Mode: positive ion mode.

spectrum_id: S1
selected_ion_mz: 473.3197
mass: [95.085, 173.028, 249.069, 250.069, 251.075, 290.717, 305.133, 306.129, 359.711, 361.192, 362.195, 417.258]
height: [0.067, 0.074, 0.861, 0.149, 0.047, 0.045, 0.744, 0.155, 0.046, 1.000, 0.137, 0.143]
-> Precursor loses C4H8 to 417.258. By mass alone: 95.085 C7H11+. RT 9.5 min.

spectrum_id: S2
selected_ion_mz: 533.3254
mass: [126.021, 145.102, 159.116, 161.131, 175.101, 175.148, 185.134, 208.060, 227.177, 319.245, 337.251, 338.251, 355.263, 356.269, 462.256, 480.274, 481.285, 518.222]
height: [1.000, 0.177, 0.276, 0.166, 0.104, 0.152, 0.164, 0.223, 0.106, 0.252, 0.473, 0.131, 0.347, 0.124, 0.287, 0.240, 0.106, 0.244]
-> Likely formula C26H45NO7S ([M+NH4]+, ion C26H49N2O7S+). Likely class: Steroids and steroid derivatives. (p = 0.89). RT 4.2 min.
Possible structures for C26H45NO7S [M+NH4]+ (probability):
- taurohyocholic acid, CC(CCC(=O)NCCS(=O)(=O)O)C1CCC2C3C(O)C(O)C4CC(O)CCC4(C)C3CCC12C: 7%
- CC(CCC(=O)NCCS(=O)(=O)O)C1CCC2C3(O)CCC4CC(O)CCC4(C)C3CC(O)C12C: 6%
- not listed: 87%
Fragment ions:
- 481.285 = C26H43NO5S+•
- 355.263 = C24H35O2+
- 319.245 = C21H35S+
- 208.060 = C10H10NO4+
- 175.148 = C13H19+
- 161.131 = C12H17+
- 159.116 = C12H15+
- 145.102 = C11H13+
- 126.021 = C2H8NO3S+

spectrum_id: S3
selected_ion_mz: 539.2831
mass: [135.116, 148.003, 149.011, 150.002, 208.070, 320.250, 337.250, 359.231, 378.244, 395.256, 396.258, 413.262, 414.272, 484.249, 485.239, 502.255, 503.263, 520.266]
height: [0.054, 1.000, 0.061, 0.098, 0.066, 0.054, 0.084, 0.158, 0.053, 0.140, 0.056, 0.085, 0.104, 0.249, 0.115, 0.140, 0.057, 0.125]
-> Best ion formula, uncertain: C26H45NNaO7S+. The selected precursor is its M+1 isotope peak. (p = 0.82). RT 4.7 min.

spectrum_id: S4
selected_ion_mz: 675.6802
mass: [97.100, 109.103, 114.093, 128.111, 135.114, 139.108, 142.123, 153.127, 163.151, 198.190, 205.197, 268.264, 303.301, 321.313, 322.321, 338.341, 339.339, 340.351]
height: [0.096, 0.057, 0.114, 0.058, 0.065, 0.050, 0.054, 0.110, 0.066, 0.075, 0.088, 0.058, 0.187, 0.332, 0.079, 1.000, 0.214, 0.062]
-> Possibly a dimer of the ion at 338.341. By mass alone: 153.127 C10H17O+, 142.123 C8H16NO+. RT 9.7 min.

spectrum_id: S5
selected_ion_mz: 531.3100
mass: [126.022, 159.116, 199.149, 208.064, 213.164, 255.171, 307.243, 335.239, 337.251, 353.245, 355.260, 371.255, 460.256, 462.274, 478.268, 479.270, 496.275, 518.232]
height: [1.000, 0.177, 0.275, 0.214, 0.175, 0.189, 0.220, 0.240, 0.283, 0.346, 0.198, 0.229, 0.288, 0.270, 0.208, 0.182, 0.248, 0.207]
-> Best ion formula, uncertain: C26H47N2O7S+. Likely class: Steroids and steroid derivatives. (p = 0.67). RT 4.4 min.
Possible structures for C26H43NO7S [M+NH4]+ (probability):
- CC(CCC(=O)NCCS(=O)(=O)O)C1CCC2C3C(=O)C(O)C4CC(O)CCC4(C)C3CCC12C (in silico): 14%
- not listed: 86%
Fragment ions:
- 479.270 = C26H41NO5S+•
- 355.260 = C19H35N2O4+
- 335.239 = C21H35OS+
- 307.243 = C20H35S+
- 213.164 = C16H21+
- 208.064 = C7H14NO4S+
- 159.116 = C12H15+
- 126.022 = C2H8NO3S+

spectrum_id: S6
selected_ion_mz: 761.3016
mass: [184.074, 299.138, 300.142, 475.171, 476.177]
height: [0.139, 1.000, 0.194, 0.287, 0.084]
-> Tentatively Bilirubin glucuronide, C=CC1=C(C)C(=Cc2[nH]c(Cc3[nH]c(C=C4NC(=O)C(C)=C4C=C)c(C)c3CCC(=O)O)c(CCC(=O)OC3OC(C(=O)O)C(O)C(O)C3O)c2C)NC1=O or a related isomer (C39H44N4O12, [M+H]+). Likely class: Tetrapyrroles and derivatives. (p = 0.53). RT 5.7 min.
Possible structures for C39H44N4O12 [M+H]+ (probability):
- Bilirubin glucuronide, C=CC1=C(C)C(=Cc2[nH]c(Cc3[nH]c(C=C4NC(=O)C(C)=C4C=C)c(C)c3CCC(=O)O)c(CCC(=O)OC3OC(C(=O)O)C(O)C(O)C3O)c2C)NC1=O: 23%
- mono(glucosyluronic acid)bilirubin, C=CC1=C(C)C(=Cc2[nH]c(Cc3[nH]c(C=C4NC(=O)C(C)=C4C=C)c(C)c3CCC(=O)OC3OC(C(=O)O)C(O)C(O)C3O)c(CCC(=O)O)c2C)NC1=O: 21%
- C=CC1=C(C)C(=Cc2[nH]c(Cc3[nH]c(C=C4NC(=O)C(C)=C4C=C)c(C)c3CCC(=O)O)c(CCC(=O)OC3C(O)C(O)OC(C(=O)O)C3O)c2C)NC1=O: 3%
- C=CC1=C(C)C(=Cc2[nH]c(Cc3[nH]c(C=C4NC(=O)C(C)=C4C=C)c(C)c3CCC(=O)O)c(CCC(=O)OC3C(O)OC(C(=O)O)C(O)C3O)c2C)NC1=O: 3%
- not listed: 50%
Fragment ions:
- 299.138 = C17H19N2O3+
- 184.074 = C10H8N4+•

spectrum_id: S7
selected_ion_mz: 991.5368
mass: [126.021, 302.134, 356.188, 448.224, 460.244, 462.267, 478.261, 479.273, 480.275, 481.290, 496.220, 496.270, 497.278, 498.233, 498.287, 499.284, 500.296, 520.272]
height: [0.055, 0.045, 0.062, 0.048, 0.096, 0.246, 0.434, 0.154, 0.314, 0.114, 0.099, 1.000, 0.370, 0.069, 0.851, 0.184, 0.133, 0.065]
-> Best ion formula, uncertain: C52H83N2O12S2+. Likely class: Steroids and steroid derivatives. Another ion of the same compound would help confirm this. (p = 0.86). RT 4.4 min.
Fragment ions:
- 500.296 = C33H42NOS+
- 496.220 = C21H38NO10S+
- 478.261 = C26H40NO5S+
- 356.188 = C18H30NO4S+

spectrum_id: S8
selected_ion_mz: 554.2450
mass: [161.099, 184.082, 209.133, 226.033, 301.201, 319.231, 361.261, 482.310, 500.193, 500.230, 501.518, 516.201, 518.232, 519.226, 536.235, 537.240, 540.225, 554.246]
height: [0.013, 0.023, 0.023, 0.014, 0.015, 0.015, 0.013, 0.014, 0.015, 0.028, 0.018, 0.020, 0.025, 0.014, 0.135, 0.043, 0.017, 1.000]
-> Formula candidates: C31H35F3N3OS+, score 0.42. Precursor loses H2O to 536.235. RT 4.7 min.

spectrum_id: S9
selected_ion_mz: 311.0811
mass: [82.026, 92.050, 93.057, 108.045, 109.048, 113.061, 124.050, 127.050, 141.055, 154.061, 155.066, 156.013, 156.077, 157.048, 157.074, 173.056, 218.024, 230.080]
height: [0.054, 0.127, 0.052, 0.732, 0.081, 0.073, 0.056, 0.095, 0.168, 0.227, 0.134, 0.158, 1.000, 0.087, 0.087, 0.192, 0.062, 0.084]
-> Likely Sulfadimethoxine, COc1cc(NS(=O)(=O)c2ccc(N)cc2)nc(OC)n1 (C12H14N4O4S, [M+H]+). Likely class: Benzene and substituted derivatives. (p = 0.77). RT 4.3 min.
Possible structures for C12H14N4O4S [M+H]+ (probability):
- Sulfadimethoxine, COc1cc(NS(=O)(=O)c2ccc(N)cc2)nc(OC)n1: 77%
- Sulfadoxine, COc1ncnc(NS(=O)(=O)c2ccc(N)cc2)c1OC: 8%
- sulphamoprine, COc1cc(OC)nc(NS(=O)(=O)c2ccc(N)cc2)n1: 7%
- not listed: 8%
Fragment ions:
- 154.061 = C6H8N3O2+ (piece *Nc1cc(OC)nc(OC)n1)
- 127.050 = C5H7N2O2+
- 124.050 = C5H6N3O+
- 108.045 = C6H6NO+
- 92.050 = C6H6N+ (piece *c1ccc(N)cc1)

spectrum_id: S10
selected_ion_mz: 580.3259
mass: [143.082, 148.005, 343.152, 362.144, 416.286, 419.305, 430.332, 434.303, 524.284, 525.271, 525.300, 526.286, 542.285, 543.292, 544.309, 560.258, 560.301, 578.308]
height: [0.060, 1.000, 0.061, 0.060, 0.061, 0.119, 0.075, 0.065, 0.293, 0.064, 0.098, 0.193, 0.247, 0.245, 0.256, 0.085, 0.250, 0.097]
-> Likely formula C29H51NO7S ([M+Na]+, ion C29H51NNaO7S+). RT 4.9 min.

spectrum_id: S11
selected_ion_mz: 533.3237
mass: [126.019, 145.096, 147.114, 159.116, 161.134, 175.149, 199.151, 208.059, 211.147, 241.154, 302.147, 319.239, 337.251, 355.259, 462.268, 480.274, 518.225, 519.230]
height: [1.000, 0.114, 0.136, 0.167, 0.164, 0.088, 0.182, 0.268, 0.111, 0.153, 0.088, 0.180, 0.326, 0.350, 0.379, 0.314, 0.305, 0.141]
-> The ion is C26H49N2O7S+. Likely class: Steroids and steroid derivatives. (p = 0.99). RT 4.2 min.
Fragment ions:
- 480.274 = C26H42NO5S+ (loss of 2 H2O + NH3)
- 462.268 = C26H40NO4S+ (loss of H9NO3)
- 355.259 = C19H35N2O4+
- 319.239 = C16H35N2O2S+
- 241.154 = C12H21N2O3+
- 211.147 = C16H19+
- 208.059 = C10H10NO4+
- 199.151 = C12H23S+
- 161.134 = C9H21S+
- 159.116 = C12H15+
- 145.096 = C6H13N2O2+

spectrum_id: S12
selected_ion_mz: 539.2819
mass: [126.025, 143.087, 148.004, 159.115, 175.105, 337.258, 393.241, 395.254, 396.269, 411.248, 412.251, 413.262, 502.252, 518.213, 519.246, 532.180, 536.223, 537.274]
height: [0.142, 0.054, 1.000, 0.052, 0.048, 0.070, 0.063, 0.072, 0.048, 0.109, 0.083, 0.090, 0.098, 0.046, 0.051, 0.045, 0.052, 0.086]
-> Tentatively Taurocholic acid, CC(CCC(=O)NCCS(=O)(=O)O)C1CCC2C3C(O)CC4CC(O)CCC4(C)C3CC(O)C12C or a related isomer (C26H45NO7S, [M+Na]+). The selected precursor is its M+1 isotope peak. (p = 0.57). RT 4.3 min.

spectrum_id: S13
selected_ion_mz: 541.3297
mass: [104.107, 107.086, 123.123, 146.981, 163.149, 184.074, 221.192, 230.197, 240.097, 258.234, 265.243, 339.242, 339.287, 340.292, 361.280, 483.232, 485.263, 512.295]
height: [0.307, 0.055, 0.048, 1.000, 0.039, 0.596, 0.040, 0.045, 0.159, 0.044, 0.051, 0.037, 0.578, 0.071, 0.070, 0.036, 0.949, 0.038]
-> By mass alone: 107.086 C8H11+, 104.107 C5H14NO+. RT 6.7 min.

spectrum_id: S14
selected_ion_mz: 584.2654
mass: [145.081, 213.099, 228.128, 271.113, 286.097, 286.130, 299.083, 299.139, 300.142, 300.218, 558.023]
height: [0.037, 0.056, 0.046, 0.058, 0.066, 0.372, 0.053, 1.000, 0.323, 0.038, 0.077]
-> Unknown. RT 9.3 min.

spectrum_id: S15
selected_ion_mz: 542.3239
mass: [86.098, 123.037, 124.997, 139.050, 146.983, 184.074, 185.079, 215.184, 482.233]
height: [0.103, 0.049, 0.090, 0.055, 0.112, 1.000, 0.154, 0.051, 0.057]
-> The ion is C28H49NO7P+. This scan alone may not settle the call. RT 6.1 min.

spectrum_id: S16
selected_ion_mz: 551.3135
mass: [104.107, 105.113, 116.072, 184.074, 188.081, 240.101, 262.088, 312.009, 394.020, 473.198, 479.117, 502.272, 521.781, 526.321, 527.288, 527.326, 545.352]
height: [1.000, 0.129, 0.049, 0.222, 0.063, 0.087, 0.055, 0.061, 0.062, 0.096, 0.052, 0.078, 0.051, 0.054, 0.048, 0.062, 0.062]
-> Best ion formula, uncertain: C30H48O7P+. Another ion of the same compound would help confirm this. Much of the strong signal is not assigned to this ion. RT 6.5 min.

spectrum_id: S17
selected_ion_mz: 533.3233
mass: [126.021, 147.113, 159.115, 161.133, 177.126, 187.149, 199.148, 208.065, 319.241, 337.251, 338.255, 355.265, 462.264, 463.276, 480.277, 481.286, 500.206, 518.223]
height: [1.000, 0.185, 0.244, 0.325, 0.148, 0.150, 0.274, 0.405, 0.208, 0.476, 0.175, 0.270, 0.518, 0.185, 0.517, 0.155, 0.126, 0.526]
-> Likely taurohyocholic acid, CC(CCC(=O)NCCS(=O)(=O)O)C1CCC2C3C(O)C(O)C4CC(O)CCC4(C)C3CCC12C or a close isomer (C26H45NO7S, [M+NH4]+). Likely class: Steroids and steroid derivatives. (p = 0.76). RT 4.1 min.
Possible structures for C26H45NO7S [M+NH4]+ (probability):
- taurohyocholic acid, CC(CCC(=O)NCCS(=O)(=O)O)C1CCC2C3C(O)C(O)C4CC(O)CCC4(C)C3CCC12C: 17%
- CC(CCC(=O)NCCS(=O)(=O)O)C1CCC2C3(O)CCC4CC(O)CCC4(C)C3CC(O)C12C: 6%
- not listed: 77%
Fragment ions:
- 481.286 = C26H43NO5S+•
- 480.277 = C26H42NO5S+ (loss of 2 H2O + NH3)
- 463.276 = C26H41NO4S+•
- 355.265 = C21H39O2S+
- 199.148 = C15H19+
- 161.133 = C12H17+
- 147.113 = C6H15N2O2+
- 126.021 = C2H8NO3S+

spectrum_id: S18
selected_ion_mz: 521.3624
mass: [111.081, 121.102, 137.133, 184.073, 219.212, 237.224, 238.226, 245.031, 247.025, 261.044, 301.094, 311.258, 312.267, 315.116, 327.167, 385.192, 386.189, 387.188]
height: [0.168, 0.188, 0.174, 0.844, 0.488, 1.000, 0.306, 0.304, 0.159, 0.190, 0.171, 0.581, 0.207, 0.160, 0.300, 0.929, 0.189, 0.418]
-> No confident match or formula. RT 7.6 min.

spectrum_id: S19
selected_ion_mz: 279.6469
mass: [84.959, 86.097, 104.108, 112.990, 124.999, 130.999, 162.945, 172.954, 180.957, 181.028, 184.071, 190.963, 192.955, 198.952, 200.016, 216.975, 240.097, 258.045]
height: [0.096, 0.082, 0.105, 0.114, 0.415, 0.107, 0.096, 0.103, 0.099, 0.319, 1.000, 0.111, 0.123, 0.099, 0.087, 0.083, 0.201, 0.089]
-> No confident match or formula. RT 6.3 min.

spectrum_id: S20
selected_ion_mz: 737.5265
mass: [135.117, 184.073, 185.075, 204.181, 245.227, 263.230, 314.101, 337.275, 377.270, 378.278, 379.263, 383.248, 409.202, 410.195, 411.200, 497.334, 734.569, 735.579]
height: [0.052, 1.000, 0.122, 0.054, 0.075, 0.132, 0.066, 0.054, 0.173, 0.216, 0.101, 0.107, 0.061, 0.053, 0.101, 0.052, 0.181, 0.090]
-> A weak lead: SM 36:6;O3, C41H73N2O7P, [M+H]+. This scan alone may not settle the call. (p = 0.58). RT 7.8 min.
Fragment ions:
- 497.334 = C23H50N2O7P+
- 379.263 = C26H35O2+
- 184.073 = C5H15NO4P+
- 135.117 = C10H15+

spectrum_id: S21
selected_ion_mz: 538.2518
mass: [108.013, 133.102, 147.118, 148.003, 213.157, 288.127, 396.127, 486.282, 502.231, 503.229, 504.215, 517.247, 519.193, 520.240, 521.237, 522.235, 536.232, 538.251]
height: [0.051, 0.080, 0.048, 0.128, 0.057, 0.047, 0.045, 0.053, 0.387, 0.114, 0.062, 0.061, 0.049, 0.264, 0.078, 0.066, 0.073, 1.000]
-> Formula candidates: C27H35F3N3O5+, score 0.11. Precursor loses H2O to 520.240, 2 H2O to 502.231. RT 5.0 min.

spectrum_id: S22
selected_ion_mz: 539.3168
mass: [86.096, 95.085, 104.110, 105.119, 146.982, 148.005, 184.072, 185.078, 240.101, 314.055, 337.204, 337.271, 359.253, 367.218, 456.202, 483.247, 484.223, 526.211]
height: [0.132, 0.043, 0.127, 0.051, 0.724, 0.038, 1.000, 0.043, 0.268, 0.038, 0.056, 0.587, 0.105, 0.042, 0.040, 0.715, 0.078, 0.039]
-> Precursor loses C6H12O6 to 359.253. By mass alone: 86.096 C5H12N+. RT 6.4 min.

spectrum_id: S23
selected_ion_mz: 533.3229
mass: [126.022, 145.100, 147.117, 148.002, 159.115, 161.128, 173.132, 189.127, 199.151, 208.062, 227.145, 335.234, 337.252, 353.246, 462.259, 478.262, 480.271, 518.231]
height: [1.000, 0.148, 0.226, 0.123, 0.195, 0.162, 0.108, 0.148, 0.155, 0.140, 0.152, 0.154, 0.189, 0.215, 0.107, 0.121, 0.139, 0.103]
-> Likely formula C26H45NO7S ([M+NH4]+, ion C26H49N2O7S+). Likely class: Steroids and steroid derivatives. This scan alone may not settle the call. (p = 0.89). RT 4.3 min.
Possible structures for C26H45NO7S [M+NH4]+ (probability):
- taurohyocholic acid, CC(CCC(=O)NCCS(=O)(=O)O)C1CCC2C3C(O)C(O)C4CC(O)CCC4(C)C3CCC12C: 24%
- CC(CCC(=O)NCCS(=O)(=O)O)C1CCC2C3(O)CCC4CC(O)CCC4(C)C3CC(O)C12C: 5%
- CC(CCC(=O)NCCS(=O)(=O)O)C1CCC2(O)C3C(O)CC4CC(O)CCC4(C)C3CCC12C: 4%
- not listed: 67%
Fragment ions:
- 335.234 = C19H31N2O3+
- 227.145 = C13H23OS+
- 208.062 = C13H8N2O+•
- 199.151 = C12H23S+
- 189.127 = C13H17O+
- 173.132 = C13H17+
- 161.128 = C7H17N2O2+
- 147.117 = C11H15+
- 126.022 = C2H8NO3S+

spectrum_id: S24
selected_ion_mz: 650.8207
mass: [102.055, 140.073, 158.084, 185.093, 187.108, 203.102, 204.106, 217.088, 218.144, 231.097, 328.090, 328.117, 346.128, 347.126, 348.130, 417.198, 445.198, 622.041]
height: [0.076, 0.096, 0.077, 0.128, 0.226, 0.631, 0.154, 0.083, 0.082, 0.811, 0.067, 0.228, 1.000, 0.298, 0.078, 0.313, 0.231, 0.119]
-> By mass alone: 102.055 C4H8NO2+. RT 3.8 min.

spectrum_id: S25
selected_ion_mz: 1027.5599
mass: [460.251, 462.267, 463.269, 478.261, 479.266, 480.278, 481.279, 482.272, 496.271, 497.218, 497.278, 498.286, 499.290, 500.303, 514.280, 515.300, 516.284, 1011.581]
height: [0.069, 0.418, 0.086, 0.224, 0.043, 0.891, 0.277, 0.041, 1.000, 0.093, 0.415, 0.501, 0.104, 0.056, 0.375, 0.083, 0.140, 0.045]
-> Best ion formula, uncertain: C52H87N2O14S2+. Another ion of the same compound would help confirm this. (p = 0.71). RT 4.4 min.
Fragment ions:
- 516.284 = C22H46NO10S+
- 478.261 = C26H40NO5S+

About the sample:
Organism: Mus musculus
Instrument: maXis
Study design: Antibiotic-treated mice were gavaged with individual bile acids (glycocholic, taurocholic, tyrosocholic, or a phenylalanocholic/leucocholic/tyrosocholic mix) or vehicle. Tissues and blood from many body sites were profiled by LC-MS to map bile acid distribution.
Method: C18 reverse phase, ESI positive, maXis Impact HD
Treatment: gavage of phenylalanocholic, leucocholic and tyrosocholic acid mix
Extract: methanol-water (7:3)
Material: gall bladder
Background: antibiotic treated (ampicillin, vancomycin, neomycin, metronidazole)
Health: healthy
Study: Antibiotic Mice All Tissue
Tags: Antibiotics, Bile Acids, Mice tissue
